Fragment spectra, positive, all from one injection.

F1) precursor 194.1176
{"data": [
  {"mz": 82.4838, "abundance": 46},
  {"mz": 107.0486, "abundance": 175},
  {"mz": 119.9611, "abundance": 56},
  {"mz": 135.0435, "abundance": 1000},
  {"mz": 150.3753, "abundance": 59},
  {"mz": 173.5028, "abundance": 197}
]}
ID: Ion formula C11H16NO2+; adduct and structure open. RT 186 s.
Annotated peaks: m/z 107.0486 C7H7O+ (C4H9NO lost) | m/z 135.0435 C8H7O2+ (C3H9N lost)

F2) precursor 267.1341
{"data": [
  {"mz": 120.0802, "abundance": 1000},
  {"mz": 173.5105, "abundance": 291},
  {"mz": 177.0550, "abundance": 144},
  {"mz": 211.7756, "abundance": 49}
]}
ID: Likely formula C13H18N2O4 ([M+H]+, ion C13H19N2O4+). Likely class: Carboxylic acids and derivatives. This scan alone may not settle the call. RT 188 s.
Annotated peaks: m/z 120.0802 C8H10N+ (C5H9NO4 lost)

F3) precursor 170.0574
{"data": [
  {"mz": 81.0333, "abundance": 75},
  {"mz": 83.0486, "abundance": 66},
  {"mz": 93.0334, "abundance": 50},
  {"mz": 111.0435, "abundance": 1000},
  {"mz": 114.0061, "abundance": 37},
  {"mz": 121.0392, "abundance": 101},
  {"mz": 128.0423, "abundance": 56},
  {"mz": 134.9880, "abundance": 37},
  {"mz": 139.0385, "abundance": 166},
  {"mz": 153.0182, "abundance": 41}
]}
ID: Low-mass fragments fit 139.0385 C7H7O3+, 111.0435 C6H7O2+, 81.0333 C5H5O+. Ranked ion formulas (unconfirmed): C4H13NO4P+ 0.32. RT 197 s.

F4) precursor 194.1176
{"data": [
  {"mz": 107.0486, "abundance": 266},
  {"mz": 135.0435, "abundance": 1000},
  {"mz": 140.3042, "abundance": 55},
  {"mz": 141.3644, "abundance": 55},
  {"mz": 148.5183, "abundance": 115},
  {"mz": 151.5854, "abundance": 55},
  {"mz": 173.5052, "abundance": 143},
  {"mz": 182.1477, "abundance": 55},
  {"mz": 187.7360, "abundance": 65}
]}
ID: Ion formula C11H16NO2+; adduct and structure open. RT 198 s.
Annotated peaks: m/z 107.0486 C7H7O+ (C4H9NO lost) | m/z 135.0435 C8H7O2+ (C3H9N lost)

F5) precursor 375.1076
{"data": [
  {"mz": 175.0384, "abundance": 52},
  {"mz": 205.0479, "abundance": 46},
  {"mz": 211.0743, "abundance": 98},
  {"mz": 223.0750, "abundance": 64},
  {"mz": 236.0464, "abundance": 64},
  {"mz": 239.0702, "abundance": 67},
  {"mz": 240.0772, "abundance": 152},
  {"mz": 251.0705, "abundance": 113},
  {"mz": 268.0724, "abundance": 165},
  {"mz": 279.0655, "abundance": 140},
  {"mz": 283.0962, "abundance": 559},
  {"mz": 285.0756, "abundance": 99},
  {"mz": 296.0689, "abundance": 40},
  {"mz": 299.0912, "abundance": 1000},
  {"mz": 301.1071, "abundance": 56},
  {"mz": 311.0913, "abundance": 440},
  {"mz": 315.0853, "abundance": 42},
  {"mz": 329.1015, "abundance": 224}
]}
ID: Likely formula C19H18O8 ([M+H]+, ion C19H19O8+). RT 207 s.
Possible structures for C19H18O8 [M+H]+ (probability): COc1cc(C2Oc3c(OC)cc(C(=O)C(=O)O)cc3C2CO)ccc1O (in silico): 0.16 | none of these: 0.84
Annotated peaks: m/z 175.0384 C10H7O3+ | m/z 205.0479 C11H9O4+ (C8H10O4 lost) | m/z 211.0743 C14H11O2+ (C5H8O6 lost) | m/z 223.0750 C15H11O2+ (C4H8O6 lost) | m/z 239.0702 C15H11O3+ (C4H8O5 lost) | m/z 240.0772 C15H12O3+• | m/z 268.0724 C16H12O4+• | m/z 283.0962 C17H15O4+ (C2H4O4 lost) | m/z 285.0756 C16H13O5+ (C3H6O3 lost) | m/z 299.0912 C17H15O5+ (C2H4O3 lost) | m/z 315.0853 C17H15O6+ (C2H4O2 lost) | m/z 329.1015 C18H17O6+ (CH2O2 lost)

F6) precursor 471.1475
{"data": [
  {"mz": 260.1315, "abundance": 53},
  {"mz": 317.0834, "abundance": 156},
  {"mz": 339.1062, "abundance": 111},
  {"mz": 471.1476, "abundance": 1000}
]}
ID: Likely formula C19H28O12 ([M+Na]+, ion C19H28NaO12+). RT 214 s.
Possible structures for C19H28O12 [M+Na]+ (probability): OCCc1ccc(OC2OC(CO)C(O)C(O)C2OC2OCC(O)(CO)C2O)c(O)c1: 0.14 | none of these: 0.86
Annotated peaks: m/z 317.0834 C11H18NaO9+ (C8H10O3 lost) | m/z 339.1062 C16H19O8+ (C3H9NaO4 lost) | m/z 471.1476 precursor

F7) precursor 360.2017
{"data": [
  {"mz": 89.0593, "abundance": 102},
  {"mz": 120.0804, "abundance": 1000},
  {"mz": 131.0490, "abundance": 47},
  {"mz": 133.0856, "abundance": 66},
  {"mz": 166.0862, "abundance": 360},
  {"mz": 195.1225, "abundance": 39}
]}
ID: Low-mass fragments fit 133.0856 C6H13O3+, 120.0804 C8H10N+, 89.0593 C4H9O2+. Possible markers: 120.0804 (phenylalanine immonium). RT 217 s.

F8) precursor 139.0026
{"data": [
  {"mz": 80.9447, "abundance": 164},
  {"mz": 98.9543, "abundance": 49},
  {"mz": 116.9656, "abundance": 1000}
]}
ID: Likely inorganic or metal-containing ion. RT 222 s.

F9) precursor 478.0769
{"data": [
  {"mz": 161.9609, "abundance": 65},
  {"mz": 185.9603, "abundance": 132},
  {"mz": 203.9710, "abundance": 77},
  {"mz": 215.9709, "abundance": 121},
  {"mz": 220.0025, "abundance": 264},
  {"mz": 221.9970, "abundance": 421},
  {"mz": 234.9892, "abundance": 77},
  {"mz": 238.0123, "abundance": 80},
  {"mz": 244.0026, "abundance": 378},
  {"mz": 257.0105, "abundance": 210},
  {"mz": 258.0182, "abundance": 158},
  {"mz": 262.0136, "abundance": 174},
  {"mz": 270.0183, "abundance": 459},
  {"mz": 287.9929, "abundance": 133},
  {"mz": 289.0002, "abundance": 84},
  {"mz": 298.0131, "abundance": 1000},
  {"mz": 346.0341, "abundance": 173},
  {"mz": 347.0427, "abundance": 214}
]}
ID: Probably not a sample metabolite as such: iron adduct ion, FeC17H26O12+. RT 229 s.

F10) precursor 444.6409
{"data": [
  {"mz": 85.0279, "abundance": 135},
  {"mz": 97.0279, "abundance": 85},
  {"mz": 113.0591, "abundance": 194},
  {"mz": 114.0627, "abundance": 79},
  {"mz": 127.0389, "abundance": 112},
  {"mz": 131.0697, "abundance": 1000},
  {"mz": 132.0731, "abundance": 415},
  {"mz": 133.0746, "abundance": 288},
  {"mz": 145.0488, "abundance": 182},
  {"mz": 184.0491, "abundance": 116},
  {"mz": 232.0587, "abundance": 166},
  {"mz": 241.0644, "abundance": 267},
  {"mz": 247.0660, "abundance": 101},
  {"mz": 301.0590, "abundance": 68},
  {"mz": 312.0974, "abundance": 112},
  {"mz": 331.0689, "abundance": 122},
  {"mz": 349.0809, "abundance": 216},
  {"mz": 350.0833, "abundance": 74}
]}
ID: Low-mass fragments fit 145.0488 C6H9O4+, 131.0697 C6H11O3+, 127.0389 C6H7O3+, 113.0591 C6H9O2+, 97.0279 C5H5O2+, 85.0279 C4H5O2+. RT 231 s.

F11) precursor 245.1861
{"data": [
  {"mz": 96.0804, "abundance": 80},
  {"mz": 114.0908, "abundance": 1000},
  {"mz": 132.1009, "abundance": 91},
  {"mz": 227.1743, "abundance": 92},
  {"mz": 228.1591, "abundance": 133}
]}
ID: Likely N-(6-aminohexanoyl)-6-aminohexanoic acid, NCCCCCC(=O)NCCCCCC(=O)O (C12H24N2O3, [M+H]+). Likely class: Fatty Acyls. RT 256 s.
Possible structures for C12H24N2O3 [M+H]+ (probability): N-(6-aminohexanoyl)-6-aminohexanoic acid, NCCCCCC(=O)NCCCCCC(=O)O: 0.73 | none of these: 0.27
Annotated peaks: m/z 96.0804 C6H10N+ (C6H15NO3 lost) | m/z 114.0908 C6H12NO+ (piece *C(=O)CCCCCN) | m/z 132.1009 C6H14NO2+ (piece *NCCCCCC(=O)O) | m/z 227.1743 C12H23N2O2+ (H2O lost) | m/z 228.1591 C12H22NO3+ (NH3 lost)

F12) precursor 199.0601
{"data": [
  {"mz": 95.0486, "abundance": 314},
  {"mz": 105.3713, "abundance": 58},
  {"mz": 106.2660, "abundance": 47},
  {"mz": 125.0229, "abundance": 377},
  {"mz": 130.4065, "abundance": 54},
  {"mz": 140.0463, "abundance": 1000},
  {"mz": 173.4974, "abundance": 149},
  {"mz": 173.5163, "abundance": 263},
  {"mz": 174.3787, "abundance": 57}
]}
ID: Likely Syringic acid, COc1cc(C(=O)O)cc(OC)c1O (C9H10O5, [M+H]+). Likely class: Benzene and substituted derivatives. RT 269 s.
Possible structures for C9H10O5 [M+H]+ (probability): Syringic acid, COc1cc(C(=O)O)cc(OC)c1O: 0.75 | none of these: 0.25
Annotated peaks: m/z 95.0486 C6H7O+ (C3H4O4 lost) | m/z 125.0229 C6H5O3+ (C3H6O2 lost) | m/z 140.0463 C7H8O3+•

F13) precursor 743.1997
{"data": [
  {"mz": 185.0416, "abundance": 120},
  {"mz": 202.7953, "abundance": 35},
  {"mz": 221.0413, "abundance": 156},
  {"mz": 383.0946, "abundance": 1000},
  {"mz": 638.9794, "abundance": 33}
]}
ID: Best ion formula, uncertain: C30H40NaO20+. RT 277 s.

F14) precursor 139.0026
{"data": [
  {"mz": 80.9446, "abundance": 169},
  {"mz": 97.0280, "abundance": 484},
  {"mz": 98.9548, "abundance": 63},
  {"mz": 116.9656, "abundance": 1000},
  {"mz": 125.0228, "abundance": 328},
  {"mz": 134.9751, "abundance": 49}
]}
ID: Likely inorganic or metal-containing ion. RT 279 s.

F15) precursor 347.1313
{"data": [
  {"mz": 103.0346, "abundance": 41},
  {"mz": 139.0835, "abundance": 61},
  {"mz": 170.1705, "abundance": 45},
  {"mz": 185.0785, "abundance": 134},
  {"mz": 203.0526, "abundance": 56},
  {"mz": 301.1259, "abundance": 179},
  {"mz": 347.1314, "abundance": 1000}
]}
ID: Likely formula C13H24O9 ([M+Na]+, ion C13H24NaO9+). RT 305 s.

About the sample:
Organism or sample type: Sorghum bicolor
Instrument: Orbitrap Fusion
Preparation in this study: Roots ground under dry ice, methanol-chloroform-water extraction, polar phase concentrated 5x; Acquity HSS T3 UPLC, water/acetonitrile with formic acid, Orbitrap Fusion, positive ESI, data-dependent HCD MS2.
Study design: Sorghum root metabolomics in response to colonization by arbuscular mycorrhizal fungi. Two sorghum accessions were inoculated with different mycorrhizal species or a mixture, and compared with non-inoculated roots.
Strain: accession PI29
Method: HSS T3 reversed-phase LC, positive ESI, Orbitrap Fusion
Material: root
Title: Sorghum Root Metabolomics
